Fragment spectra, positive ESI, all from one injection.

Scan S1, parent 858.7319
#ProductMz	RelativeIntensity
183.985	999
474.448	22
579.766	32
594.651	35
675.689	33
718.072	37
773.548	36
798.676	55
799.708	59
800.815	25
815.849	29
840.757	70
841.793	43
Ion formula C50H101NO7P+; adduct and structure open. A better scan would help confirm this. RT = 82.2 min

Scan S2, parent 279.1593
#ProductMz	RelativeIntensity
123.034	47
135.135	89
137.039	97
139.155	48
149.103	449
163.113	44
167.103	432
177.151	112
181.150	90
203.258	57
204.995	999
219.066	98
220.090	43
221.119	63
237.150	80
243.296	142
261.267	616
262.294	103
Ion formula C16H23O4+; adduct and structure open. A better scan would help confirm this. Much of the strong signal is not assigned to this ion. RT = 82.3 min

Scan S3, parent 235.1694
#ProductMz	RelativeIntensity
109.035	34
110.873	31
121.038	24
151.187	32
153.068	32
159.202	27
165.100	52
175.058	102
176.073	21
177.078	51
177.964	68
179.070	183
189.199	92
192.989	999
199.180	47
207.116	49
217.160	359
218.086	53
C15H23O2+; most likely C15H22O2 as [M+H]+. No structure assigned. Much of the strong signal is not assigned to this ion. RT = 82.3 min

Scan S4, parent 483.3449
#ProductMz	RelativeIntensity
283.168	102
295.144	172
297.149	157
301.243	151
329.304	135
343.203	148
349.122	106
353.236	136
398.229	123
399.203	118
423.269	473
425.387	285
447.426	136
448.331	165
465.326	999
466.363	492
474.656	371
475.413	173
Tentative composition C29H48NaO4+. This ion alone may not settle the call. RT = 82.4 min

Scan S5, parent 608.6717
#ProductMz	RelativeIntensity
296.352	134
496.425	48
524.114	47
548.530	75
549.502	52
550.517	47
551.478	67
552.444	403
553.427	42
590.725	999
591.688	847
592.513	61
Reads as inorganic or metal-containing ion. RT = 82.4 min

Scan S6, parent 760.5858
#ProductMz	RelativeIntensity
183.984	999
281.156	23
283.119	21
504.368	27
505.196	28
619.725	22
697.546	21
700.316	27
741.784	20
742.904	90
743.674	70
Tentative composition C42H83NO8P+. A better scan would help confirm this. Much of the strong signal is not assigned to this ion. RT = 82.5 min

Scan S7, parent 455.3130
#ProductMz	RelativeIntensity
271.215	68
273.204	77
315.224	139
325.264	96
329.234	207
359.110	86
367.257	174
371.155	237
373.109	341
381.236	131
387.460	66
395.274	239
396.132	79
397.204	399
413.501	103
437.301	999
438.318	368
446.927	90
Tentative composition C27H44NaO4+. This ion alone may not settle the call. RT = 82.6 min

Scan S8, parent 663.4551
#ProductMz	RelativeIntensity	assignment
439.204	128	C26H32O4P+
495.267	999	C30H40O4P+
551.330	695	C34H48O4P+
607.393	184	C38H56O4P+
Tentatively Tris(2,4-di-tert-butylphenyl)phosphate, CC(C)(C)c1ccc(OP(=O)(Oc2ccc(C(C)(C)C)cc2C(C)(C)C)Oc2ccc(C(C)(C)C)cc2C(C)(C)C)c(C(C)(C)C)c1 (C42H63O4P, [M+H]+). Class: Organic phosphoric acids and derivatives. RT = 82.6 min.
Structure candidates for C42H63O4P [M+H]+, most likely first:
- Tris(2,4-di-tert-butylphenyl)phosphate, CC(C)(C)c1ccc(OP(=O)(Oc2ccc(C(C)(C)C)cc2C(C)(C)C)Oc2ccc(C(C)(C)C)cc2C(C)(C)C)c(C(C)(C)C)c1, p=0.54
- tris(3,5-ditert-butylphenyl) phosphate, CC(C)(C)c1cc(OP(=O)(Oc2cc(C(C)(C)C)cc(C(C)(C)C)c2)Oc2cc(C(C)(C)C)cc(C(C)(C)C)c2)cc(C(C)(C)C)c1, p=0.04
- something else, p=0.42

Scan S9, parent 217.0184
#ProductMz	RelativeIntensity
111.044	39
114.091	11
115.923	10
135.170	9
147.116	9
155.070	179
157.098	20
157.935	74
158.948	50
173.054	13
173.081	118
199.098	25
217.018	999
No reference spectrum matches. Formula: undetermined. Low-mass fragments fit 111.044 C6H7O2+. RT = 82.7 min

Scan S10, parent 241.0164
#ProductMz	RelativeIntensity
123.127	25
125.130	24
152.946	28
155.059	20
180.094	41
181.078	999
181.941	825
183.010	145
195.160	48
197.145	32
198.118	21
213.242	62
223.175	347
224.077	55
Reads as inorganic or metal-containing ion. A better scan would help confirm this. RT = 82.7 min

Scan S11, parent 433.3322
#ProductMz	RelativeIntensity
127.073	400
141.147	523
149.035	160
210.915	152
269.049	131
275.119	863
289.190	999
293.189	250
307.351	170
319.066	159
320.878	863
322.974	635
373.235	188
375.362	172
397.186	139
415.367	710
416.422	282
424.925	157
Tentative composition C27H45O4+. A better scan would help confirm this. Much of the strong signal is not assigned to this ion. RT = 82.8 min

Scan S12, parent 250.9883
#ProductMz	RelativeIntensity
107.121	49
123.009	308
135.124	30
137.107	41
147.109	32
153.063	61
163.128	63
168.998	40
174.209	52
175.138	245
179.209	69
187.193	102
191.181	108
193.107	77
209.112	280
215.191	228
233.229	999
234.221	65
Reads as inorganic or metal-containing ion. A better scan would help confirm this. RT = 82.9 min

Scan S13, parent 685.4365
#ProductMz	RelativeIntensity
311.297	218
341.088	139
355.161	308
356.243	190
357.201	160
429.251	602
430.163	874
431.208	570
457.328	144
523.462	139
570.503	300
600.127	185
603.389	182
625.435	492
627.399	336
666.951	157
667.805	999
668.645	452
Ion formula C42H63NaO4P+; adduct and structure open. This ion alone may not settle the call. RT = 82.9 min

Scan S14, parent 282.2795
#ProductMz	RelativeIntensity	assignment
95.086	76	C7H11+
97.101	127	C7H13+
100.076	49	C5H10NO+
109.101	71	C8H13+
111.117	87	C8H15+
114.092	100	C6H12NO+
121.101	73	C9H13+
128.107	87	C7H14NO+
135.117	107	C10H15+
139.112	46	C9H15O+
142.123	59	C8H16NO+
149.133	96	C11H17+
156.139	48	C9H18NO+
163.149	71
177.164	47
247.243	354	C18H31+
265.253	310	C18H33O+
282.280	999	C18H36NO+ precursor
Tentatively the lipid FA 18:1 amide (C18H35NO, [M+H]+). RT = 82.9 min

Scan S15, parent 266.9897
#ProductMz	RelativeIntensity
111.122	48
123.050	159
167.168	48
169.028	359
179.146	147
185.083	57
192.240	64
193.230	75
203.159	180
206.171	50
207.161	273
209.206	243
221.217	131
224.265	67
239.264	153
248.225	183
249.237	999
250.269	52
Reads as inorganic or metal-containing ion. A better scan would help confirm this. RT = 83.0 min

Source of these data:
Organism or sample type: Homo sapiens
Mass spectrometer: LTQ Orbitrap Velos
Sample: material: Calu-3 2B4 cells; method: lipidomics, positive mode; time: 12 hours; treatment: mock infection
Project: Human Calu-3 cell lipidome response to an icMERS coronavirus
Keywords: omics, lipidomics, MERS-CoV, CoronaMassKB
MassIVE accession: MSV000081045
